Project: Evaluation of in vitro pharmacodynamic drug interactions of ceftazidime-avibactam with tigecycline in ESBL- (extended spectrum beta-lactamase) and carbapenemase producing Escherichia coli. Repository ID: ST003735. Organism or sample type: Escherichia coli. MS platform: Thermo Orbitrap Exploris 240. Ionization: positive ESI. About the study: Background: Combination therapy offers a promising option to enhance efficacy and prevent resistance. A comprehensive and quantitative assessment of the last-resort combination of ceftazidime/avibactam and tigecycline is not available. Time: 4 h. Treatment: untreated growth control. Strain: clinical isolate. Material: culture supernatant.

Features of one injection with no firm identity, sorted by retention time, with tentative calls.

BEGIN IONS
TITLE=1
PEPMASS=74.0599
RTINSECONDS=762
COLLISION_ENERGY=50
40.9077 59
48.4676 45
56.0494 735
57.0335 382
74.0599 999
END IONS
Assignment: Ion C3H8NO+, likely [M+H]+ of C3H7NO; structure open. Estimated probability 0.72.
Annotated peaks: 56.0494 C3H6N+ loss of H2O; 57.0335 C3H5O+ loss of NH3; 74.0599 C3H8NO+ precursor
Possible structures for C3H7NO [M+H]+ (probability): 0.28 2-aminoprop-2-en-1-ol, C=C(N)CO; 0.13 Propanamide, CCC(N)=O; 0.10 Aminoacetone, CC(=O)CN; 0.09 N-Methylacetamide, CNC(C)=O; 0.40 not listed

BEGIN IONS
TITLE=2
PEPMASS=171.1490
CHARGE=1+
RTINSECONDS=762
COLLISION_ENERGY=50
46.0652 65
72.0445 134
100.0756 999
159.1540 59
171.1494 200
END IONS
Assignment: Ion C9H19N2O+, likely [M+H]+ of C9H18N2O; structure open. Estimated probability 0.80.
Annotated peaks: 46.0652 C2H8N+ loss of C7H11NO; 72.0445 C3H6NO+ loss of C6H13N; 100.0756 C5H10NO+ loss of C4H9N; 171.1494 C9H19N2O+ precursor

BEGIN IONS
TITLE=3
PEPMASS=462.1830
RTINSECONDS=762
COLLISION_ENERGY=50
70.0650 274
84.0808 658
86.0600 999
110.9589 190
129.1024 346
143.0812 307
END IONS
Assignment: Best ion formula, uncertain: C17H28N5O10+. Estimated probability 0.51.
Annotated peaks: 70.0650 C4H8N+; 84.0808 C5H10N+; 86.0600 C4H8NO+; 129.1024 C6H13N2O+; 143.0812 C6H11N2O2+
